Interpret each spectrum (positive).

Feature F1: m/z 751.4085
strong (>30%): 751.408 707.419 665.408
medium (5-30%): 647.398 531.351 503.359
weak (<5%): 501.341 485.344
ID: Mass differences fit CO2 to 707.419, C3H2O3 to 665.408. Ranked ion formulas (unconfirmed): C34H64NaO16+, score 0.11. Energy setting: 27.5.

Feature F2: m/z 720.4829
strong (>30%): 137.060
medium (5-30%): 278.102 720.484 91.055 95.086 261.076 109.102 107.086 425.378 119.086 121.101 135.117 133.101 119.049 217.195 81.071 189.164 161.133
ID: Best ion formula, uncertain: C44H66NO7+. Estimated probability 0.76. Energy setting: 27.5.
Assigned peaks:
- 720.484: C44H66NO7+ precursor
- 425.378: C30H49O+
- 278.102: C14H16NO5+
- 261.076: C14H13O5+
- 217.195: C16H25+
- 189.164: C14H21+
- 161.133: C12H17+
- 137.060: C8H9O2+
- 135.117: C10H15+
- 133.101: C10H13+
- 121.101: C9H13+
- 119.086: C9H11+
- 119.049: C8H7O+
- 109.102: C8H13+
- 107.086: C8H11+
- 95.086: C7H11+
- 91.055: C7H7+
- 81.071: C6H9+

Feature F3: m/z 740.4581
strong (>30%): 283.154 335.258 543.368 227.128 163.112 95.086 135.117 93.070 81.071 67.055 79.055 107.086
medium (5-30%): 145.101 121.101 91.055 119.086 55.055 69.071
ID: Best ion formula, uncertain: C39H66NO12+. Estimated probability 0.64. Energy setting: 27.5.
Assigned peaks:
- 543.368: C33H51O6+
- 335.258: C21H35O3+
- 283.154: C15H23O5+
- 227.128: C12H19O4+
- 163.112: C11H15O+
- 145.101: C11H13+
- 135.117: C10H15+
- 121.101: C9H13+
- 119.086: C9H11+
- 107.086: C8H11+
- 95.086: C7H11+
- 93.070: C7H9+
- 91.055: C7H7+
- 81.071: C6H9+
- 79.055: C6H7+
- 69.071: C5H9+
- 67.055: C5H7+
- 55.055: C4H7+

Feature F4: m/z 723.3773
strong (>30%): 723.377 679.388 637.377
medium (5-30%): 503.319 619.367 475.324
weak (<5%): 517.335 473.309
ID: Mass differences fit CO2 to 679.388, C3H2O3 to 637.377. Ranked ion formulas (unconfirmed): C32H60NaO16+, score 0.11. Energy setting: 27.5.

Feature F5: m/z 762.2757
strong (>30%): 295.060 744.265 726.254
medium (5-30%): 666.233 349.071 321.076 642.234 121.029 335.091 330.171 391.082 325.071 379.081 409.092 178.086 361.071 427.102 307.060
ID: Best ion formula, uncertain: C40H44NO14+. Estimated probability 0.63. Energy setting: 27.5.
Assigned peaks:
- 744.265: C40H42NO13+ loss of H2O
- 726.254: C40H40NO12+ loss of 2 H2O
- 666.233: C38H36NO10+ loss of C2H8O4
- 642.234: C36H36NO10+
- 427.102: C22H19O9+
- 409.092: C22H17O8+
- 391.082: C22H15O7+
- 379.081: C21H15O7+
- 361.071: C21H13O6+
- 349.071: C20H13O6+
- 335.091: C20H15O5+
- 330.171: C19H24NO4+
- 325.071: C18H13O6+
- 321.076: C19H13O5+
- 307.060: C18H11O5+
- 295.060: C17H11O5+
- 178.086: C10H12NO2+
- 121.029: C7H5O2+

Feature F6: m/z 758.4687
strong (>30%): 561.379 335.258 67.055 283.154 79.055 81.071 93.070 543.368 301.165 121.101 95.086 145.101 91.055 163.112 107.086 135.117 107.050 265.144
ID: Likely formula C39H64O13 ([M+NH4]+, ion C39H68NO13+). Estimated probability 0.73. Energy setting: 27.5.
Assigned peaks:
- 561.379: C33H53O7+
- 335.258: C21H35O3+
- 301.165: C15H25O6+
- 283.154: C15H23O5+
- 265.144: C15H21O4+
- 163.112: C11H15O+
- 145.101: C11H13+
- 135.117: C10H15+
- 121.101: C9H13+
- 107.086: C8H11+
- 107.050: C7H7O+
- 95.086: C7H11+
- 93.070: C7H9+
- 91.055: C7H7+
- 81.071: C6H9+
- 79.055: C6H7+
- 67.055: C5H7+

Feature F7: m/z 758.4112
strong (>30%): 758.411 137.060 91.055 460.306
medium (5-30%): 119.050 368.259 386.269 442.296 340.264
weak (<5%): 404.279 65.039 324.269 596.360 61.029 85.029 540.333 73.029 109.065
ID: Ranked ion formulas (unconfirmed): C41H60NO12+, score 0.52. The first would be C41H59NO12 as [M+H]+. Under C41H60NO12+: assigned ions: 596.360 C35H50NO7+, 540.333 C32H46NO6+, 460.306 C27H42NO5+, 442.296 C27H40NO4+, 404.279 C24H38NO4+, 386.269 C24H36NO3+, 368.259 C24H34NO2+, 340.264 C23H34NO+, 324.269 C23H34N+, 137.060 C8H9O2+, 119.050 C8H7O+, 109.065 C7H9O+, 91.055 C7H7+, 85.029 C4H5O2+, 73.029 C3H5O2+, 65.039 C5H5+, 61.029 C2H5O2+. Energy setting: 27.5.

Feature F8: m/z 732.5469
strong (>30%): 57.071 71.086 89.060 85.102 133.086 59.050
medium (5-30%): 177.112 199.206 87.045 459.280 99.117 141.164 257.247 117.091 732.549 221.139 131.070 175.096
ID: Likely formula C36H74O13 ([M+NH4]+, ion C36H78NO13+). Estimated probability 0.88. Energy setting: 27.5.
Possible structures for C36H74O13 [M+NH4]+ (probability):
- CCCCCCCCCCCCOCCOCCOCCOCCOCCOCCOCCOCCOCCOCCOCCOCCO (46%)
- something else (54%)
Assigned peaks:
- 732.549: C36H78NO13+ precursor
- 459.280: C20H43O11+
- 257.247: C16H33O2+
- 221.139: C10H21O5+
- 199.206: C13H27O+
- 177.112: C8H17O4+
- 175.096: C8H15O4+
- 141.164: C10H21+
- 133.086: C6H13O3+
- 131.070: C6H11O3+
- 117.091: C6H13O2+
- 99.117: C7H15+
- 89.060: C4H9O2+
- 87.045: C4H7O2+
- 85.102: C6H13+
- 71.086: C5H11+
- 59.050: C3H7O+
- 57.071: C4H9+

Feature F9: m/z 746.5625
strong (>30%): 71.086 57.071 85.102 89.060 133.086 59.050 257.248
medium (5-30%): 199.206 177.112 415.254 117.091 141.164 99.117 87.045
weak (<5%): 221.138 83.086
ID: Likely formula C37H76O13 ([M+NH4]+, ion C37H80NO13+). Estimated probability 0.82. Energy setting: 27.5.
Possible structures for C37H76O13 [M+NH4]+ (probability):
- CCCCCCCCCCOCC(C)OCC(C)OCC(C)OCCOCCOCCOCCOCCOCCOCCOCCOCCO (in silico) (18%)
- something else (82%)
Assigned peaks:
- 415.254: C18H39O10+
- 257.248: C16H33O2+
- 221.138: C10H21O5+
- 199.206: C13H27O+
- 177.112: C8H17O4+
- 141.164: C10H21+
- 133.086: C6H13O3+
- 117.091: C6H13O2+
- 99.117: C7H15+
- 89.060: C4H9O2+
- 87.045: C4H7O2+
- 85.102: C6H13+
- 83.086: C6H11+
- 71.086: C5H11+
- 59.050: C3H7O+
- 57.071: C4H9+

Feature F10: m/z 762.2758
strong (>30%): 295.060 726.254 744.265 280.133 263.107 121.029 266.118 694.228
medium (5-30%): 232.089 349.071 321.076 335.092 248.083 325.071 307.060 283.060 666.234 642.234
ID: Best ion formula, uncertain: C40H44NO14+. Estimated probability 0.63. Energy setting: 27.5.
Assigned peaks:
- 744.265: C40H42NO13+ loss of H2O
- 726.254: C40H40NO12+ loss of 2 H2O
- 694.228: C39H36NO11+ loss of CH8O3
- 666.234: C38H36NO10+ loss of C2H8O4
- 642.234: C36H36NO10+
- 349.071: C20H13O6+
- 335.092: C20H15O5+
- 325.071: C18H13O6+
- 321.076: C19H13O5+
- 307.060: C18H11O5+
- 295.060: C17H11O5+
- 283.060: C16H11O5+
- 280.133: C18H18NO2+
- 266.118: C17H16NO2+
- 263.107: C18H15O2+
- 248.083: C17H12O2+•
- 232.089: C17H12O+•
- 121.029: C7H5O2+

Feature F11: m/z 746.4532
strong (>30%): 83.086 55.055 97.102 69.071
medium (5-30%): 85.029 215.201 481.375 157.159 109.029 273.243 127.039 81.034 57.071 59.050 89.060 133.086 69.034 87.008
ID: By mass alone: 157.159 C10H21O+, 133.086 C6H13O3+, 127.039 C6H7O3+, 109.029 C6H5O2+, 97.102 C7H13+, 89.060 C4H9O2+, 87.008 C3H3O3+, 85.029 C4H5O2+, 83.086 C6H11+, 81.034 C5H5O+. Possible markers: 89.060 (polyethylene glycol unit). Energy setting: 27.5.

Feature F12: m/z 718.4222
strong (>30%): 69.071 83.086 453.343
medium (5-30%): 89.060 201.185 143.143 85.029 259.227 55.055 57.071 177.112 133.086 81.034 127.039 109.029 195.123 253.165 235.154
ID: By mass alone: 143.143 C9H19O+, 133.086 C6H13O3+, 127.039 C6H7O3+, 109.029 C6H5O2+, 89.060 C4H9O2+, 85.029 C4H5O2+, 83.086 C6H11+, 81.034 C5H5O+. Possible markers: 89.060 (polyethylene glycol unit). Energy setting: 27.5.

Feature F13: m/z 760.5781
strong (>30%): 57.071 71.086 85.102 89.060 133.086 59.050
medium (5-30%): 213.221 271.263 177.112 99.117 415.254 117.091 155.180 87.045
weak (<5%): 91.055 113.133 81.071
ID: Likely formula C38H78O13 ([M+NH4]+, ion C38H82NO13+). Estimated probability 0.76. Energy setting: 27.5.
Possible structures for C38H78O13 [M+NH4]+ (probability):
- CCCCCCCCCCOCC(C)OCC(C)OCC(C)OCC(C)OCCOCCOCCOCCOCCOCCOCCOCCO (in silico) (21%)
- something else (79%)
Assigned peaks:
- 415.254: C18H39O10+
- 271.263: C17H35O2+
- 213.221: C14H29O+
- 177.112: C8H17O4+
- 155.180: C11H23+
- 133.086: C6H13O3+
- 117.091: C6H13O2+
- 113.133: C8H17+
- 99.117: C7H15+
- 91.055: C7H7+
- 89.060: C4H9O2+
- 87.045: C4H7O2+
- 85.102: C6H13+
- 81.071: C6H9+
- 71.086: C5H11+
- 59.050: C3H7O+
- 57.071: C4H9+

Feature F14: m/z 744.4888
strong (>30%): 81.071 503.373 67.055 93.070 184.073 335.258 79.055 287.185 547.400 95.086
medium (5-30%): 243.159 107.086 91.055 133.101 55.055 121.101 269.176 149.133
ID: By mass alone: 149.133 C11H17+, 133.101 C10H13+, 121.101 C9H13+, 107.086 C8H11+, 95.086 C7H11+, 93.070 C7H9+, 91.055 C7H7+, 81.071 C6H9+, 79.055 C6H7+. Possible markers: 91.055 (benzyl or tropylium). Energy setting: 27.5.

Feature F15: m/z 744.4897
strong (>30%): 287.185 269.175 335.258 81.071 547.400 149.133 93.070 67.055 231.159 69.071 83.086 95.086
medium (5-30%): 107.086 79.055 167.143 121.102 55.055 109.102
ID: Best ion formula, uncertain: C39H70NO12+. Estimated probability 0.71. Energy setting: 27.5.
Assigned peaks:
- 547.400: C33H55O6+
- 335.258: C21H35O3+
- 287.185: C15H27O5+
- 269.175: C15H25O4+
- 231.159: C12H23O4+
- 167.143: C11H19O+
- 149.133: C11H17+
- 121.102: C9H13+
- 109.102: C8H13+
- 107.086: C8H11+
- 95.086: C7H11+
- 93.070: C7H9+
- 83.086: C6H11+
- 81.071: C6H9+
- 79.055: C6H7+
- 69.071: C5H9+
- 67.055: C5H7+
- 55.055: C4H7+

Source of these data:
Source given for the study: Erythrina variegata
Acquired on: Q Exactive
Study: Reference metabolome of Erythrina variegata, several tissues, redundant spectra removed
